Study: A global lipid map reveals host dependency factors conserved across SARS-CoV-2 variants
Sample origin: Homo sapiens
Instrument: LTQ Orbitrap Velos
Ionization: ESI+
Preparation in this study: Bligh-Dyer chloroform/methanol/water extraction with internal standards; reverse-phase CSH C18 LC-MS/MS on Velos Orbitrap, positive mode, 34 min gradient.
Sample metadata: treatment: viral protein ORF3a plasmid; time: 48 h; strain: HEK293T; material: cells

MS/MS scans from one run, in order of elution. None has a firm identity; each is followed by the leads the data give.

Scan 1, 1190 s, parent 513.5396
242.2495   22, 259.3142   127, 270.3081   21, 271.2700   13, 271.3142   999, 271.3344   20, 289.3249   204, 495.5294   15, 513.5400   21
Likely inorganic or metal-containing ion. This scan alone may not settle the call.

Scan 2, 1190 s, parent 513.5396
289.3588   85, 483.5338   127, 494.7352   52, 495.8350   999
Likely inorganic or metal-containing ion.

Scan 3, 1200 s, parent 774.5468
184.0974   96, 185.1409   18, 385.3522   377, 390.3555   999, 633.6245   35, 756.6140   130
The ion is C45H77NO7P+. This scan alone may not settle the call.

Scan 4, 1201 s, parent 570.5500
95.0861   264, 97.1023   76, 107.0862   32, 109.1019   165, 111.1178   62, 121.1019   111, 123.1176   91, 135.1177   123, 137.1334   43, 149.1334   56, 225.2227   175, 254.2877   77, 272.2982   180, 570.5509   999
Small ions: 149.1334 C11H17+, 137.1334 C10H17+, 135.1177 C10H15+, 123.1176 C9H15+, 121.1019 C9H13+, 111.1178 C8H15+, 109.1019 C8H13+, 107.0862 C8H11+, 97.1023 C7H13+, 95.0861 C7H11+.

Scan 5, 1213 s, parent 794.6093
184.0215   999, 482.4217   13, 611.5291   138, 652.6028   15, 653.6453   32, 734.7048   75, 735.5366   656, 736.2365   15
Best ion formula, uncertain: C46H85NO7P+. This scan alone may not settle the call. Some main peaks are unassigned, so the spectrum may be mixed.

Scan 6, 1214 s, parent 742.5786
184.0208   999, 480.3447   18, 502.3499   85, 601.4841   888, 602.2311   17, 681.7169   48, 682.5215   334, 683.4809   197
Best ion formula, uncertain: C42H81NO7P+. This scan alone may not settle the call.
Annotated peaks: 682.5215 C39H73NO6P+

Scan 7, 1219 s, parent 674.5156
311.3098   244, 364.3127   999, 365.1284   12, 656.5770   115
Best ion formula, uncertain: C37H73NO7P+. Class: Glycerophospholipids. This scan alone may not settle the call.

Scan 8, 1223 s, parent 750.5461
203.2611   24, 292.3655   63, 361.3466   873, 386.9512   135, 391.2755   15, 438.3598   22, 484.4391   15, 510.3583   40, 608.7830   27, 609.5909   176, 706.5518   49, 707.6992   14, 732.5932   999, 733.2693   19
Best ion formula, uncertain: C43H77NO7P+. This scan alone may not settle the call. Some main peaks are unassigned, so the spectrum may be mixed.

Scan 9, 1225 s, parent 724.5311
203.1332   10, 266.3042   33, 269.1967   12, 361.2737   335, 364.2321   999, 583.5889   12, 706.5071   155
Best ion formula, uncertain: C41H75NO7P+. This scan alone may not settle the call.

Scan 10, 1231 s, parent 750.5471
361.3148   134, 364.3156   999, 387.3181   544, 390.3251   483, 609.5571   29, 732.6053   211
Best ion formula, uncertain: C43H77NO7P+. This scan alone may not settle the call.

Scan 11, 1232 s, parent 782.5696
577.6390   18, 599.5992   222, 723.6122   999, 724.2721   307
Best ion formula, uncertain: C42H82NNaO8P+. Some main peaks are unassigned, so the spectrum may be mixed.

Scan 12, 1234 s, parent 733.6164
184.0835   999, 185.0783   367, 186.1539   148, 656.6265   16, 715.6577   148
Best ion formula, uncertain: C41H84N2O6P+. The selected precursor is its M+2 isotope peak.

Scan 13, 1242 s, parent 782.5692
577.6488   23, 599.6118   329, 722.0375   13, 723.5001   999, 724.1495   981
Likely the lipid PC O-34:2;O (C42H82NO8P, [M+Na]+).
Annotated peaks: 599.6118 C40H80NaO+; 723.5001 C39H73NaO8P+

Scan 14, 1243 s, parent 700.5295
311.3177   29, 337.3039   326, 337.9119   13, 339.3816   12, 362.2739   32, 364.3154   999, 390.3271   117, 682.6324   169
Best ion formula, uncertain: C39H75NO7P+. This scan alone may not settle the call.

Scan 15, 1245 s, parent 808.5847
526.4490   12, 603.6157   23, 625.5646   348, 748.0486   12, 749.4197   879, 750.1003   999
The ion is C44H84NNaO8P+. This scan alone may not settle the call. Some main peaks are unassigned, so the spectrum may be mixed.

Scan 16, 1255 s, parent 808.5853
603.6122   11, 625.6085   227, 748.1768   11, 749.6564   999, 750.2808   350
Best ion formula, uncertain: C44H84NNaO8P+. This scan alone may not settle the call. Some main peaks are unassigned, so the spectrum may be mixed.

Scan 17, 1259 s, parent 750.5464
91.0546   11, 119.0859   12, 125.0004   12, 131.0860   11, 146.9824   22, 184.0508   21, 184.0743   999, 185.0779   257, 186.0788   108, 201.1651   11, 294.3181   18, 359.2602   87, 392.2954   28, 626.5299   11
Best ion formula, uncertain: C43H77NO7P+. Class: Glycerophospholipids.
Annotated peaks: 184.0743 C5H15NO4P+; 359.2602 C23H35O3+

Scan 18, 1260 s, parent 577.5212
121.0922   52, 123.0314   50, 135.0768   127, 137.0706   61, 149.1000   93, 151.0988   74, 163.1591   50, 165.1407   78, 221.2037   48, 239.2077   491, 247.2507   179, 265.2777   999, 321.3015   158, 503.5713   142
The ion is C37H69O4+. This scan alone may not settle the call. Some main peaks are unassigned, so the spectrum may be mixed.

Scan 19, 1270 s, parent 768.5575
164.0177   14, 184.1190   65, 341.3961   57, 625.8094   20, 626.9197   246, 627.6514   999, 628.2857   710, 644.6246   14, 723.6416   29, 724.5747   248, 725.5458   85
Best ion formula, uncertain: C43H79NO8P+. Some main peaks are unassigned, so the spectrum may be mixed.

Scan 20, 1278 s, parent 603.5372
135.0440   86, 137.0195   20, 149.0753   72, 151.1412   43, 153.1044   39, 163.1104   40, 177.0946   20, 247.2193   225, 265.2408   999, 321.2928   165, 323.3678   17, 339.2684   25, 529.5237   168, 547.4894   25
Best ion formula, uncertain: C39H71O4+. Some main peaks are unassigned, so the spectrum may be mixed.

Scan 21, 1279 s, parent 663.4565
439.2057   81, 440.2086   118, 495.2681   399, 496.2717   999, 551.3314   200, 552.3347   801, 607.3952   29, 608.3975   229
[M+H]+ of C42H63O4P, probably Tris(2,4-di-tert-butylphenyl)phosphate, CC(C)(C)c1ccc(OP(=O)(Oc2ccc(C(C)(C)C)cc2C(C)(C)C)Oc2ccc(C(C)(C)C)cc2C(C)(C)C)c(C(C)(C)C)c1.

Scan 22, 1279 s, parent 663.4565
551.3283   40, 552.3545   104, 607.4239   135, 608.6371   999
The ion is C42H64O4P+. This scan alone may not settle the call. Some main peaks are unassigned, so the spectrum may be mixed.

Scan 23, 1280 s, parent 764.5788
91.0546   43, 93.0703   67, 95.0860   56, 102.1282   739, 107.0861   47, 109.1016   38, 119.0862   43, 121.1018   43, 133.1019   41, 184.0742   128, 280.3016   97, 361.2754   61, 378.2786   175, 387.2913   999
Small ions: 102.1282 C6H16N+, 95.0860 C7H11+, 93.0703 C7H9+.

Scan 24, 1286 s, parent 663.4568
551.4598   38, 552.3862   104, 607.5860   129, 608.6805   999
The ion is C42H64O4P+. This scan alone may not settle the call. Some main peaks are unassigned, so the spectrum may be mixed.

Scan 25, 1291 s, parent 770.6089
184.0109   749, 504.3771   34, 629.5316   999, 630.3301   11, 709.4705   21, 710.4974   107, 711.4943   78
Best ion formula, uncertain: C44H85NO7P+. Class: Glycerophospholipids. This scan alone may not settle the call.
Annotated peaks: 629.5316 C37H74O5P+

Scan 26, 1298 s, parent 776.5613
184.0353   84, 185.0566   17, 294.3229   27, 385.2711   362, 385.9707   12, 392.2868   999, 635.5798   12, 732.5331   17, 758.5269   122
Best ion formula, uncertain: C45H79NO7P+. Class: Glycerophospholipids. This scan alone may not settle the call.
Annotated peaks: 758.5269 C45H75O7P+•

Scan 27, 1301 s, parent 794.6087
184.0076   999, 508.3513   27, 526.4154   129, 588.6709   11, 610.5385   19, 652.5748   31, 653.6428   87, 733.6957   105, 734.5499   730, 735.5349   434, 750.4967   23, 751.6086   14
A weak lead: PC O-36:2, C44H86NO7P, [M+Na]+. This scan alone may not settle the call.
Annotated peaks: 734.5499 C41H78NNaO6P+; 735.5349 C41H77NaO7P+

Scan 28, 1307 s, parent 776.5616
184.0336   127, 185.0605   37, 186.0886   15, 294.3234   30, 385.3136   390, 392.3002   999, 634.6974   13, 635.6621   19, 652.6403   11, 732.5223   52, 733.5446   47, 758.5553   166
Best ion formula, uncertain: C45H79NO7P+. This scan alone may not settle the call.

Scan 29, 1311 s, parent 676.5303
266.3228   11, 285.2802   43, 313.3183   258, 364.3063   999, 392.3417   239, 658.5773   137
The ion is C37H75NO7P+. This scan alone may not settle the call.
